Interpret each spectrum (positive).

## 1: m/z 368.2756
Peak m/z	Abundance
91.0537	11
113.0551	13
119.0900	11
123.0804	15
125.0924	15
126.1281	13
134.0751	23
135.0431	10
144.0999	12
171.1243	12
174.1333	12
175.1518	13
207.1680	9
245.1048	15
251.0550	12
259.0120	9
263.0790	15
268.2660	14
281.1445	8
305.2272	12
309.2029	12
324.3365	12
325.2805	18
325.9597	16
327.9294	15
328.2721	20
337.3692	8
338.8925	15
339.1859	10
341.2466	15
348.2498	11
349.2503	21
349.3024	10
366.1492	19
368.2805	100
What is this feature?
Ion formula probably C21H38NO4+. This scan alone may not settle the call. Much of the strong signal is not assigned to this ion. Elutes at 5.0 min.

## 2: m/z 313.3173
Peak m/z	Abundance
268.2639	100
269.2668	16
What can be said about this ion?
Likely N-[3-(dimethylamino)propyl]tetradecanamide, CCCCCCCCCCCCCC(=O)NCCCN(C)C or a close isomer (C19H40N2O, [M+H]+). Class: Fatty Acyls. (p = 0.81). Elutes at 5.2 min.
Structure candidates for C19H40N2O [M+H]+, most likely first: N-[3-(dimethylamino)propyl]tetradecanamide, CCCCCCCCCCCCCC(=O)NCCCN(C)C, p=81% | none of these, p=19%
Fragment ions: 268.2639: C17H34NO+ (loss of C2H7N)

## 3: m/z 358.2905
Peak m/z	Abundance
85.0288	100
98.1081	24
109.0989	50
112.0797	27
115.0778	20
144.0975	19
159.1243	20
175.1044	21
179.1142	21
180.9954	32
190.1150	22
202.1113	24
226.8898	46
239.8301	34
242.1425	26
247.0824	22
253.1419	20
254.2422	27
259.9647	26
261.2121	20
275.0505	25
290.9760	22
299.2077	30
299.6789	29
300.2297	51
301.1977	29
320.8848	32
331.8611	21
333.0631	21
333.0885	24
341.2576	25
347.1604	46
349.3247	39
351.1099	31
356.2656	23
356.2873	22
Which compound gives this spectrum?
Ion formula probably C20H40NO4+. This scan alone may not settle the call. Elutes at 5.1 min.

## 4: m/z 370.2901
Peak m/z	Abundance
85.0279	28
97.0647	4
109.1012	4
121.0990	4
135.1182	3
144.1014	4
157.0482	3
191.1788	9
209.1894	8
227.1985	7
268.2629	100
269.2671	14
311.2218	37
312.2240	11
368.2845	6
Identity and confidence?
A weak lead: CAR 14:1, C21H40NO4, [M]+. (p = 0.64). Elutes at 5.2 min.
Fragment ions: 311.2218: C18H31O4+ (loss of C3H9N) | 268.2629: C17H34NO+ | 227.1985: C14H27O2+ | 209.1894: C14H25O+ | 191.1788: C14H23+ | 144.1014: C7H14NO2+ | 109.1012: C8H13+ | 85.0279: C4H5O2+

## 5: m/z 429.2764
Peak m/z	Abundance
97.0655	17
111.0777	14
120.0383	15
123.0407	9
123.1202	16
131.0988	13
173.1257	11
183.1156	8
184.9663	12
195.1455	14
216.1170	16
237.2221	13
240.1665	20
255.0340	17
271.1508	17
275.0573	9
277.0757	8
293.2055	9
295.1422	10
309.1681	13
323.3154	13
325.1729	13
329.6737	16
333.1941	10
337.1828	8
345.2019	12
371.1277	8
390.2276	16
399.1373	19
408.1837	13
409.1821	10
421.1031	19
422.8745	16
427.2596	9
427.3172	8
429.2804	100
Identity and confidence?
Ion formula probably C21H42NaO7+. This ion alone may not settle the call. Much of the strong signal is not assigned to this ion. Elutes at 5.0 min.

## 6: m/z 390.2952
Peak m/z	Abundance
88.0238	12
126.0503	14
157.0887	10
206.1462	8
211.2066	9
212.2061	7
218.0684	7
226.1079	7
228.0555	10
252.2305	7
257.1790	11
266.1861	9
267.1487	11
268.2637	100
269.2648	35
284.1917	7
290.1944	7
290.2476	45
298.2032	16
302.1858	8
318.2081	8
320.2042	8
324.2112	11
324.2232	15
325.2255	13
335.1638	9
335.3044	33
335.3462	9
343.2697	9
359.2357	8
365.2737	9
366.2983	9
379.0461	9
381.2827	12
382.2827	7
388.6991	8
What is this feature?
Ion formula probably C24H40NO3+. This scan alone may not settle the call. Elutes at 5.2 min.

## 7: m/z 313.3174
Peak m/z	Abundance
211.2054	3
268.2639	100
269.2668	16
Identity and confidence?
Likely N-[3-(dimethylamino)propyl]tetradecanamide, CCCCCCCCCCCCCC(=O)NCCCN(C)C or a close isomer (C19H40N2O, [M+H]+). Class: Fatty Acyls. (p = 0.81). Elutes at 5.2 min.
Structure candidates for C19H40N2O [M+H]+, most likely first: N-[3-(dimethylamino)propyl]tetradecanamide, CCCCCCCCCCCCCC(=O)NCCCN(C)C, p=81% | none of these, p=19%
Fragment ions: 268.2639: C17H34NO+ (loss of C2H7N)

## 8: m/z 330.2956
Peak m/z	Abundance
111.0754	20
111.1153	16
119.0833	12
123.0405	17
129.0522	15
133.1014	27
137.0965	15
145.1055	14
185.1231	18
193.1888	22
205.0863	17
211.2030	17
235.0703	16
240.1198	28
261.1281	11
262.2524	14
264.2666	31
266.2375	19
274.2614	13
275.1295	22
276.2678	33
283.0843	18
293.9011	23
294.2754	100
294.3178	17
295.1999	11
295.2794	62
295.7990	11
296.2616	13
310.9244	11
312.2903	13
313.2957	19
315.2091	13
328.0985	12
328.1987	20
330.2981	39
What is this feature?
Neutral losses: HCl to 294.3178, 2 H2O to 294.2754. Small ions: 111.1153 C8H15+. No confident formula. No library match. Elutes at 5.1 min.

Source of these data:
Sample origin: Homo sapiens
Instrument: maXis
Sample metadata: material: skin swab, armpit; clinical group: healthy; method: reverse phase C18, positive ESI, Maxis Impact II; time: Week 4
Study: Lululemon clothes study
Repository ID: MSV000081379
